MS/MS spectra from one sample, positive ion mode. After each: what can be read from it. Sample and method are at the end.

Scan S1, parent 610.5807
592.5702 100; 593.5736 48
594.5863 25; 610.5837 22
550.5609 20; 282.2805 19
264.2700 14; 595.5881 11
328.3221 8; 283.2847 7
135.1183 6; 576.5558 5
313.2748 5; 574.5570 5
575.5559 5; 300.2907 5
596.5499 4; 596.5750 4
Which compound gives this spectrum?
Likely the lipid Cer 38:1;O3 (C38H75NO4, [M+H]+). Confidence 0.83. RT 684 s.
Peak formulas, by exact mass: 135.1183 C10H15+; 264.2700 C18H34N+; 282.2805 C18H36NO+; 300.2907 C18H38NO2+; 313.2748 C19H37O3+; 328.3221 C20H42NO2+; 550.5609 C36H72NO2+ (C2H4O2 lost); 574.5570 C38H72NO2+ (2 H2O lost); 592.5702 C38H74NO3+ (H2O lost); 610.5837 C38H76NO4+ precursor

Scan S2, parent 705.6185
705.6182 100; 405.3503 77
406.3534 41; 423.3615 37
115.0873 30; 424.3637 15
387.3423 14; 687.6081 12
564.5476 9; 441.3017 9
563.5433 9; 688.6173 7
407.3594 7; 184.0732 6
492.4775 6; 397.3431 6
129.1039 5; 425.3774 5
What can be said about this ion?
Neutral losses: H2O to 687.6081. Low-mass fragments fit 115.0873 C5H11N2O+. RT 684 s.

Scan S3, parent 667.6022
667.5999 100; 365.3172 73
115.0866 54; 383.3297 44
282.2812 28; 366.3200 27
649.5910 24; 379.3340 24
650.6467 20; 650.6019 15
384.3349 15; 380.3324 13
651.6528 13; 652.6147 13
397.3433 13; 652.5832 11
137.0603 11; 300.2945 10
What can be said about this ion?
C40H79N2O5+; most likely C40H78N2O5 as [M+H]+. No structure assigned. Class: Carboxylic acids and derivatives. Confidence 0.95. RT 684 s.
Peak formulas, by exact mass: 115.0866 C5H11N2O+; 137.0603 C8H9O2+; 282.2812 C18H36NO+; 365.3172 C22H41N2O2+; 379.3340 C23H43N2O2+; 383.3297 C22H43N2O3+; 397.3433 C23H45N2O3+; 649.5910 C40H77N2O4+ (H2O lost); 667.5999 C40H79N2O5+ precursor
Chance of each structure for C40H78N2O5 [M+H]+: CCCCCCCCCCCCCCCCC(=O)OC(CCCCCCCCCCCCCCC)CC(=O)NC(CCCN)C(=O)O (in silico): 0.06; CCCCCCCCCCCCCCCCCC(=O)OC(CCCCCCCC)CCCCCCCC(=O)NC(CCCN)C(=O)O: 0.04; CCCCCCCCCCCCCCCCCC(=O)OC(CCCCCCCCCCCCCC)CC(=O)NC(CCCN)C(=O)O (in silico): 0.03; something else: 0.87

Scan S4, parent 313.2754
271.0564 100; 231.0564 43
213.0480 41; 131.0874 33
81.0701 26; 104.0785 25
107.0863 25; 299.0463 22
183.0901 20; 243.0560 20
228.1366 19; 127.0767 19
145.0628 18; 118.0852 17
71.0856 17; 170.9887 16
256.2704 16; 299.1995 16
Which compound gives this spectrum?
Tentative composition C19H37O3+. Much of the strong signal is not assigned to this ion. RT 685 s.

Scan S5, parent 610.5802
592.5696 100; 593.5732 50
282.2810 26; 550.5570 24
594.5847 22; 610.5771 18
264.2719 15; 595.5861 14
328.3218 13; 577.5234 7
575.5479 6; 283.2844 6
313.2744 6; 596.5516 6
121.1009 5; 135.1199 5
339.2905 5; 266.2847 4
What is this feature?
Likely the lipid Cer 38:1;O3 (C38H75NO4, [M+H]+). Confidence 0.82. RT 685 s.
Peak formulas, by exact mass: 121.1009 C9H13+; 266.2847 C18H36N+; 282.2810 C18H36NO+; 313.2744 C19H37O3+; 328.3218 C20H42NO2+; 339.2905 C21H39O3+; 550.5570 C36H72NO2+ (C2H4O2 lost); 592.5696 C38H74NO3+ (H2O lost); 610.5771 C38H76NO4+ precursor

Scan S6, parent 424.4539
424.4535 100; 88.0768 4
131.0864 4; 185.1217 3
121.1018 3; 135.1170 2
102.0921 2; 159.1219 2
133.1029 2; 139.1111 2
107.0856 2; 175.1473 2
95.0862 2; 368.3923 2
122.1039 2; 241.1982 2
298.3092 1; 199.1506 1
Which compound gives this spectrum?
Formula candidates: C28H58NO+, score 0.74. If right, neutral C28H57NO, [M+H]+. If C28H58NO+: peaks explained: 368.3923 C24H50NO+, 135.1170 C10H15+, 121.1018 C9H13+, 107.0856 C8H11+, 102.0921 C5H12NO+, 95.0862 C7H11+, 88.0768 C4H10NO+. RT 686 s.

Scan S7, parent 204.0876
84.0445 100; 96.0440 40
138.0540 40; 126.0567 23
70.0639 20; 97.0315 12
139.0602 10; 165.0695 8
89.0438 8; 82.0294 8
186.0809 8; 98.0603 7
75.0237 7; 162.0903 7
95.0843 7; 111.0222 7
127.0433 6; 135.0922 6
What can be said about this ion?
[M+H-H2O]+ of C8H15NO6; probably N-acetylglucosamine, CC(=O)NC1C(O)OC(CO)C(O)C1O or a near isomer. This scan alone may not settle the call. Confidence 0.76. RT 686 s.
Peak formulas, by exact mass: 82.0294 C4H4NO+; 84.0445 C4H6NO+; 96.0440 C5H6NO+; 98.0603 C5H8NO+
Chance of each structure: N-acetylglucosamine, CC(=O)NC1C(O)OC(CO)C(O)C1O as [M+H-H2O]+: 0.41; N-Acetyl-D-Mannosamine, CC(=O)NC(C=O)C(O)C(O)C(O)CO as [M+H-H2O]+: 0.03; CC(=O)NC1C2OCC(O2)C(O)C1O as [M+H]+: 0.03; something else: 0.53

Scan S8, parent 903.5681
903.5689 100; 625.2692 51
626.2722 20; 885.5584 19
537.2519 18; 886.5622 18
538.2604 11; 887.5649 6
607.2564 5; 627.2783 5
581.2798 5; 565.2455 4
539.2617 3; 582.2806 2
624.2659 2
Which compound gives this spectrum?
Tentative composition C55H75N4O7+. This spectrum alone may not be enough to confirm it. Confidence 0.69. RT 686 s.
Peak formulas, by exact mass: 537.2519 C32H33N4O4+; 538.2604 C34H36NO5+; 565.2455 C33H33N4O5+; 581.2798 C34H37N4O5+; 607.2564 C35H35N4O6+; 625.2692 C35H37N4O7+; 885.5584 C55H73N4O6+ (H2O lost); 886.5622 C55H74N4O6+•; 903.5689 C55H75N4O7+ precursor
Chance of each structure for C55H74N4O7 [M+H]+: C=Cc1c(C)c2cc3nc(c4c5nc(cc6[nH]c(cc1[nH]2)c(C)c6CC)C(C)=C5C(=O)OC4(O)C(=O)OC)C(CCC(=O)OCC=C(C)CCCC(C)CCCC(C)CCCC(C)C)C3C: 0.11; something else: 0.89

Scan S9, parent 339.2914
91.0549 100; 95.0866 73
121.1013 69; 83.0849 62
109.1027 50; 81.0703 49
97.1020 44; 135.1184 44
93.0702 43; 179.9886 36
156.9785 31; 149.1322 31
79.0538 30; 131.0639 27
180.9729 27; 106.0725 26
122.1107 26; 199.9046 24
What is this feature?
Ion formula C21H39O3+; adduct and structure open. May be an in-source fragment. RT 686 s.

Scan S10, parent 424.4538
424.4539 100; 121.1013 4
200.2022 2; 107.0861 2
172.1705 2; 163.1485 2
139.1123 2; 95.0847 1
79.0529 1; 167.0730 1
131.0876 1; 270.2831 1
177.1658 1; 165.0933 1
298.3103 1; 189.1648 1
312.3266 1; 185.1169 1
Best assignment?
Tentative composition C28H58NO+. RT 687 s.

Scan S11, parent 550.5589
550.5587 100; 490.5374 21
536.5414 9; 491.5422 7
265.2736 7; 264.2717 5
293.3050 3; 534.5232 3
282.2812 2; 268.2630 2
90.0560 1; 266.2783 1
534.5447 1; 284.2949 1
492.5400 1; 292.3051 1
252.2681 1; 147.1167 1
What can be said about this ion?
A weak lead: Cer 36:0;O2, C36H73NO3, [M+H-H2O]+. Confidence 0.56. RT 687 s.
Peak formulas, by exact mass: 90.0560 C3H8NO2+; 147.1167 C11H15+; 252.2681 C17H34N+; 268.2630 C17H34NO+; 282.2812 C18H36NO+; 284.2949 C18H38NO+; 490.5374 C34H68N+ (C2H4O2 lost); 534.5232 C35H68NO2+ (CH4 lost); 536.5414 C35H70NO2+ (CH2 lost); 550.5587 C36H72NO2+ precursor

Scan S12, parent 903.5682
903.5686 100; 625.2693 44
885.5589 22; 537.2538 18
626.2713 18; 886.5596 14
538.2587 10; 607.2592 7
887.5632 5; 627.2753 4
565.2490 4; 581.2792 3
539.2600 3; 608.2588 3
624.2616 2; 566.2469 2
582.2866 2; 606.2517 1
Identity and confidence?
Tentative composition C55H75N4O7+. This spectrum alone may not be enough to confirm it. Confidence 0.65. RT 687 s.
Peak formulas, by exact mass: 537.2538 C32H33N4O4+; 565.2490 C33H33N4O5+; 581.2792 C34H37N4O5+; 607.2592 C35H35N4O6+; 625.2693 C35H37N4O7+; 885.5589 C55H73N4O6+ (H2O lost); 886.5596 C55H74N4O6+•; 903.5686 C55H75N4O7+ precursor
Chance of each structure for C55H74N4O7 [M+H]+: C=Cc1c(C)c2cc3nc(c4c5nc(cc6[nH]c(cc1[nH]2)c(C)c6CC)C(C)=C5C(=O)OC4(O)C(=O)OC)C(CCC(=O)OCC=C(C)CCCC(C)CCCC(C)CCCC(C)C)C3C: 0.11; something else: 0.89

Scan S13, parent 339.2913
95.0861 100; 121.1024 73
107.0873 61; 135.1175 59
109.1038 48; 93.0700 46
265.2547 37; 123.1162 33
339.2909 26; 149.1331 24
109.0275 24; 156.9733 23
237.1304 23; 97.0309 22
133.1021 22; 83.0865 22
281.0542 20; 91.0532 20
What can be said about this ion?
Ion formula C21H39O3+; adduct and structure open. May be an in-source fragment. RT 688 s.

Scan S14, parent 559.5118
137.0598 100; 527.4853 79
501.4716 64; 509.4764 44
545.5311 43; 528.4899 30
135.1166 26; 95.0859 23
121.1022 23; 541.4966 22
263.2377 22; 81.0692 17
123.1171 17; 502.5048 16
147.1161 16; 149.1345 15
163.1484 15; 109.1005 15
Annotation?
Neutral losses: CH4O to 527.4853. Formula candidates: C37H67O3+, score 0.83. If right, neutral C37H66O3, [M+H]+. If C37H67O3+: main product ions: 541.4966 C37H65O2+, 527.4853 C36H63O2+, 509.4764 C36H61O+, 501.4716 C34H61O2+, 263.2377 C18H31O+, 163.1484 C12H19+, 137.0598 C8H9O2+, 135.1166 C10H15+, 123.1171 C9H15+, 121.1022 C9H13+, 109.1005 C8H13+, 95.0859 C7H11+, 81.0692 C6H9+. RT 688 s.

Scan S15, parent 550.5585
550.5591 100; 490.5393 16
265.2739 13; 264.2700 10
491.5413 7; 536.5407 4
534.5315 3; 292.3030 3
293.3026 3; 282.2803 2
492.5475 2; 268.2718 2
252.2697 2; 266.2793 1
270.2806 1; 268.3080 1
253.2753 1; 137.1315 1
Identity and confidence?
A weak lead: Cer 36:0;O2, C36H73NO3, [M+H-H2O]+. Confidence 0.57. RT 689 s.
Peak formulas, by exact mass: 252.2697 C17H34N+; 264.2700 C18H34N+; 270.2806 C17H36NO+; 282.2803 C18H36NO+; 490.5393 C34H68N+ (C2H4O2 lost); 536.5407 C35H70NO2+ (CH2 lost); 550.5591 C36H72NO2+ precursor

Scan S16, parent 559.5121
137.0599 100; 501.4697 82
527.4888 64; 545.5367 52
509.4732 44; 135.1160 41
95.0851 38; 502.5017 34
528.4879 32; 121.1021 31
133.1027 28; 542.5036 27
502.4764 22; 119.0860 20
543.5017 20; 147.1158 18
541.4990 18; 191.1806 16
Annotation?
Neutral losses: H2O to 541.4990. Low-mass fragments fit 133.1027 C10H13+, 121.1021 C9H13+, 119.0860 C9H11+. RT 690 s.

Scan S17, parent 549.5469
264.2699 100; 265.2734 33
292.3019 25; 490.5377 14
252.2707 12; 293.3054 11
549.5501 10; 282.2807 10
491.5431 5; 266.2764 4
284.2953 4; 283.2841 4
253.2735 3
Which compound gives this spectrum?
A weak lead: Cer 36:1;O2, C36H71NO3, [M+H-H2O]+. The selected precursor is its M+1 isotope peak. Confidence 0.66. RT 690 s.

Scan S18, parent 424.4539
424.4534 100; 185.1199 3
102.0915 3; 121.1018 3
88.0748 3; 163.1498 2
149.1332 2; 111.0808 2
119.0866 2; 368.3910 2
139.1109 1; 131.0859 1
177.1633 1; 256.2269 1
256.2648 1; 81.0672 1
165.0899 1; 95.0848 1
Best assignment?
Neutral losses: C4H8 to 368.3910. Formula candidates: C28H58NO+, score 0.75. If right, neutral C28H57NO, [M+H]+. If C28H58NO+: assigned ions: 368.3910 C24H50NO+, 256.2648 C16H34NO+, 177.1633 C13H21+, 163.1498 C12H19+, 149.1332 C11H17+, 121.1018 C9H13+, 111.0808 C7H11O+, 102.0915 C5H12NO+, 95.0848 C7H11+. RT 690 s.

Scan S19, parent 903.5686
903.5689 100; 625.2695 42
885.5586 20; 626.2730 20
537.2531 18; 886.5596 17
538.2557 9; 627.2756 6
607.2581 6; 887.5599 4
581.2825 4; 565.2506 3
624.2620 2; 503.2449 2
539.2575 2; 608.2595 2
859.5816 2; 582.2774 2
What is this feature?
Tentative composition C55H75N4O7+. This spectrum alone may not be enough to confirm it. Confidence 0.66. RT 691 s.
Peak formulas, by exact mass: 537.2531 C32H33N4O4+; 538.2557 C29H36N3O7+; 607.2581 C35H35N4O6+; 625.2695 C35H37N4O7+; 885.5586 C55H73N4O6+ (H2O lost); 886.5596 C55H74N4O6+•; 903.5689 C55H75N4O7+ precursor
Chance of each structure for C55H74N4O7 [M+H]+: C=Cc1c(C)c2cc3nc(c4c5nc(cc6[nH]c(cc1[nH]2)c(C)c6CC)C(C)=C5C(=O)OC4(O)C(=O)OC)C(CCC(=O)OCC=C(C)CCCC(C)CCCC(C)CCCC(C)C)C3C: 0.11; something else: 0.89

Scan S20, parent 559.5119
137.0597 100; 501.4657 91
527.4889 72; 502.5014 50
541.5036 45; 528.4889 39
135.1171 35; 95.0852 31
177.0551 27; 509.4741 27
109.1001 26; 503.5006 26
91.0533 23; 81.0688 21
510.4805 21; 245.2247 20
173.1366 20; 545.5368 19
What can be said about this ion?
Low-mass fragments fit 135.1171 C10H15+, 95.0852 C7H11+. RT 692 s.

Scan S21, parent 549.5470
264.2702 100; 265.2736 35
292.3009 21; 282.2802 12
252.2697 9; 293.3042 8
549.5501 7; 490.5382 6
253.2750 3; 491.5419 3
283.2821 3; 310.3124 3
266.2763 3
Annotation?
A weak lead: Cer 36:1;O2, C36H71NO3, [M+H-H2O]+. The selected precursor is its M+1 isotope peak. Confidence 0.65. RT 692 s.

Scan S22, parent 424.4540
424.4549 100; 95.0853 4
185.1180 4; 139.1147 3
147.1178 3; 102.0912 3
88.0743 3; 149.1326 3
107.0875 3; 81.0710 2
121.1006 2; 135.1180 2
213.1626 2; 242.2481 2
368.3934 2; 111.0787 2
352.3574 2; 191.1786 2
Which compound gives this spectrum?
Low-mass fragments fit 149.1326 C11H17+, 147.1178 C11H15+, 135.1180 C10H15+, 95.0853 C7H11+, 81.0710 C6H9+. RT 692 s.

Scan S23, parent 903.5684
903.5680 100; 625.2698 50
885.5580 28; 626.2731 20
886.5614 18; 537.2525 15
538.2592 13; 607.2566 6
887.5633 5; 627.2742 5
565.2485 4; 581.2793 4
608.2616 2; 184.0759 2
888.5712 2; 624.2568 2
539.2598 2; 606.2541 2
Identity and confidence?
Tentative composition C55H75N4O7+. This spectrum alone may not be enough to confirm it. Confidence 0.67. RT 692 s.
Peak formulas, by exact mass: 184.0759 C12H10NO+; 537.2525 C32H33N4O4+; 565.2485 C33H33N4O5+; 581.2793 C34H37N4O5+; 607.2566 C35H35N4O6+; 625.2698 C35H37N4O7+; 885.5580 C55H73N4O6+ (H2O lost); 886.5614 C55H74N4O6+•; 903.5680 C55H75N4O7+ precursor
Chance of each structure for C55H74N4O7 [M+H]+: C=Cc1c(C)c2cc3nc(c4c5nc(cc6[nH]c(cc1[nH]2)c(C)c6CC)C(C)=C5C(=O)OC4(O)C(=O)OC)C(CCC(=O)OCC=C(C)CCCC(C)CCCC(C)CCCC(C)C)C3C: 0.11; something else: 0.89

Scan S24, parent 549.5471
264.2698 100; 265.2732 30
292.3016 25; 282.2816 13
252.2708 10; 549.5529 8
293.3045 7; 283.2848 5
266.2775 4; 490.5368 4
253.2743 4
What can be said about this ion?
A weak lead: Cer 36:1;O2, C36H71NO3, [M+H-H2O]+. The selected precursor is its M+1 isotope peak. Confidence 0.65. RT 693 s.

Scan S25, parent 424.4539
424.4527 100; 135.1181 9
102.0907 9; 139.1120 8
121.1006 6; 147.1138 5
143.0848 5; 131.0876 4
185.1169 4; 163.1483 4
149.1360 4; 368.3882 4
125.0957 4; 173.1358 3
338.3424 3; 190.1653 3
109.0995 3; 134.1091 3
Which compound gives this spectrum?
Neutral losses: C4H8 to 368.3882. Formula candidates: C28H58NO+, score 0.62. If right, neutral C28H57NO, [M+H]+. If C28H58NO+: fragments: 368.3882 C24H50NO+, 338.3424 C22H44NO+, 163.1483 C12H19+, 139.1120 C9H15O+, 135.1181 C10H15+, 125.0957 C8H13O+, 121.1006 C9H13+, 102.0907 C5H12NO+. RT 694 s.
